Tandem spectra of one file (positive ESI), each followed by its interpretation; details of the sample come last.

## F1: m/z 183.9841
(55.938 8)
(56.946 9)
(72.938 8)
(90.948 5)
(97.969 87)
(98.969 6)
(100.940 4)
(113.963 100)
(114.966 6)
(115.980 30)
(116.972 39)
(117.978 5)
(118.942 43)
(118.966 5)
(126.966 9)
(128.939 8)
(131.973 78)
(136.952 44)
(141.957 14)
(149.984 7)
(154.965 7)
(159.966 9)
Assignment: Likely inorganic or metal-containing ion. Estimated probability 0.80. Observed at 13.5 min.

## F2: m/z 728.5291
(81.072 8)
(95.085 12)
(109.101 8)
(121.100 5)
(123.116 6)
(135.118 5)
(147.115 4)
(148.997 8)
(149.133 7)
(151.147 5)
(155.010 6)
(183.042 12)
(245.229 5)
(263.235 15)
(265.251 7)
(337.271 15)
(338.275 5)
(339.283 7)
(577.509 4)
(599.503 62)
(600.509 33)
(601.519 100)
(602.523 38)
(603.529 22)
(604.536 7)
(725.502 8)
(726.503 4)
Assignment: Small ions: 149.133 C11H17+, 123.116 C9H15+, 109.101 C8H13+, 95.085 C7H11+. Observed at 10.6 min.

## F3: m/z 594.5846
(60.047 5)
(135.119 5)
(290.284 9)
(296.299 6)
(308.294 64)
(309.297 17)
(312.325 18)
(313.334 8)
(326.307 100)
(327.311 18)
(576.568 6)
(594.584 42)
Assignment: Candidate ion formulas, none certain: C38H76NO3+ (score 0.58, explains 64%). The first would be C38H75NO3 as [M+H]+. Assuming C38H76NO3+: fragments: 576.568 C38H74NO2+, 326.307 C20H40NO2+, 312.325 C20H42NO+, 308.294 C20H38NO+, 290.284 C20H36N+. Observed at 10.1 min.

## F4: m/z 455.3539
(98.988 4)
(107.087 6) C8H11+
(109.099 5)
(135.116 5) C10H15+
(147.120 4)
(155.007 5)
(163.147 4) C12H19+
(175.147 7)
(177.161 3)
(183.042 14)
(189.164 7) C14H21+
(191.179 4) C14H23+
(201.166 5)
(217.160 4) C15H21O+
(229.158 3) C16H21O+
(243.174 4) C17H23O+
(247.168 5) C16H23O2+
(273.218 5)
(301.218 6) C20H29O2+ (C10H18O lost)
(313.274 24) C19H37O3+ (C11H10 lost)
(314.276 3)
(437.347 6)
(455.354 100) C30H47O3+ precursor
Assignment: Ion formula probably C30H47O3+. Estimated probability 0.76. Observed at 7.9 min.

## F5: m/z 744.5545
(148.997 7)
(308.294 100) C20H38NO+
(309.299 25)
(337.276 7)
(339.292 8)
(599.508 8) C39H67O4+ (C2H12NO4P lost)
(601.516 5) C39H69O4+ (C2H10NO4P lost)
Assignment: Likely formula C41H78NO8P ([M+H]+, ion C41H79NO8P+). Class: Glycerophospholipids. Estimated probability 0.91. Observed at 8.8 min.
Candidates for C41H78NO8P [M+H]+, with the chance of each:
- LNAPE 18:1/N-18:1, CCCCCCCCC=CCCCCCCCC(=O)NCCOP(=O)(O)OCC(O)COC(=O)CCCCCCCC=CCCCCCCCC 0.30
- not listed 0.70

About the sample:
Source given for the study: food metagenome
MS platform: maXis
Sample: material: food; method: C18 reverse phase, positive ESI, maXis Impact HD
Data set: GFOP - Food - Plate1-26;28
Keywords: Food, Global FoodOmics, GFOP, Beverage
Repository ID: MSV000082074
